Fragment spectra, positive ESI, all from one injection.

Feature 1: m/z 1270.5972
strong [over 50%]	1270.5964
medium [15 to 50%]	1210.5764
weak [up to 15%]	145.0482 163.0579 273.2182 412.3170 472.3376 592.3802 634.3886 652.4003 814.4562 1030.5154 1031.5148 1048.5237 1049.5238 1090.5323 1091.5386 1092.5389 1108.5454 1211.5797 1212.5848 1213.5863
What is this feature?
Precursor loses C2H4O2 to 1210.5764, C6H12O6 to 1090.5323. It comes off at 244 s.

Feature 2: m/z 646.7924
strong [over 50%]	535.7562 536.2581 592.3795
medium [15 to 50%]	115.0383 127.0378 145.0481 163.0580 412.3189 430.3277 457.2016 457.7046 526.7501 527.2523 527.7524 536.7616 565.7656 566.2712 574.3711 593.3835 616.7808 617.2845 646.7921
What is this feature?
Precursor loses CH2O to 616.7808. Small ions: 115.0383 C5H7O3+. It comes off at 245 s.

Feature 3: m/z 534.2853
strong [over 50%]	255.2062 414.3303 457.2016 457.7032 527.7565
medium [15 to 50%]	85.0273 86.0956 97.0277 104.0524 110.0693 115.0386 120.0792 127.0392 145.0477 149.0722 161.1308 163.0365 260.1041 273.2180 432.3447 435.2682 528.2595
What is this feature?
Small ions: 127.0392 C6H7O3+, 115.0386 C5H7O3+, 86.0956 C5H12N+. Possible markers: 86.0956 (leucine or isoleucine immonium). It comes off at 246 s.

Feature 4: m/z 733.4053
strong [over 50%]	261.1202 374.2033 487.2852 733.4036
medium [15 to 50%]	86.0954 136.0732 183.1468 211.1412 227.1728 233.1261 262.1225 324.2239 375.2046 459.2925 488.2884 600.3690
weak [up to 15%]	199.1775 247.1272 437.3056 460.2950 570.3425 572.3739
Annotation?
Small ions: 86.0954 C5H12N+. Possible markers: 86.0954 (leucine or isoleucine immonium). It comes off at 249 s.

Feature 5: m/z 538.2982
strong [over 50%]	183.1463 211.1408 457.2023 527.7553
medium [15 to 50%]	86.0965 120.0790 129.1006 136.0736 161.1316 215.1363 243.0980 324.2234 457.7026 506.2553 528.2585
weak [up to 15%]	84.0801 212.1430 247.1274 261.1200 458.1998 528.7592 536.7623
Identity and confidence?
Small ions: 161.1316 C12H17+, 86.0965 C5H12N+, 84.0801 C5H10N+. Possible markers: 86.0965 (leucine or isoleucine immonium). It comes off at 249 s.

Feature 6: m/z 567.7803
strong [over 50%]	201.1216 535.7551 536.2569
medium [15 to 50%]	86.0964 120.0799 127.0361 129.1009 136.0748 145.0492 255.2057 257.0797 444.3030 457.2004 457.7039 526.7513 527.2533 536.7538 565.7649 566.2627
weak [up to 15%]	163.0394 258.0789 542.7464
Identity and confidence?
Precursor loses CH4O to 535.7551. Small ions: 86.0964 C5H12N+. Possible markers: 86.0964 (leucine or isoleucine immonium). It comes off at 253 s.

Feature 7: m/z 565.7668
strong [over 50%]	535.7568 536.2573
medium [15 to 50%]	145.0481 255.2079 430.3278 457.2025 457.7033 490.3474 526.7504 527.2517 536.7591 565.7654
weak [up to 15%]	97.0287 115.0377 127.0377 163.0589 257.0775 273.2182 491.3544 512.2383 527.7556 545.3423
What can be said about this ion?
Precursor loses CH2O to 535.7568. Small ions: 97.0287 C5H5O2+. It comes off at 254 s.

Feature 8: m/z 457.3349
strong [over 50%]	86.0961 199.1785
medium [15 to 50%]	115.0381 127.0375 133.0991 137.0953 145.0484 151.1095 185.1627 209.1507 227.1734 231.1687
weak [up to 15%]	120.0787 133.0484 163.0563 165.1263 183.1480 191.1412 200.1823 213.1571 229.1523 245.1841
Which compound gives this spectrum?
Small ions: 115.0381 C5H7O3+, 86.0961 C5H12N+. Possible markers: 86.0961 (leucine or isoleucine immonium). It comes off at 254 s.

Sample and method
Source given for the study: food metagenome
Mass spectrometer: maXis
Sample metadata: food description: tomato; method: C18 RP-UHPLC, positive mode LC-MS/MS, Bruker maXis Impact; material: Tomatoes_canned_low_sodium; extract: ethanol
Study: GFOP - Food - Plate22 grain complex
Repository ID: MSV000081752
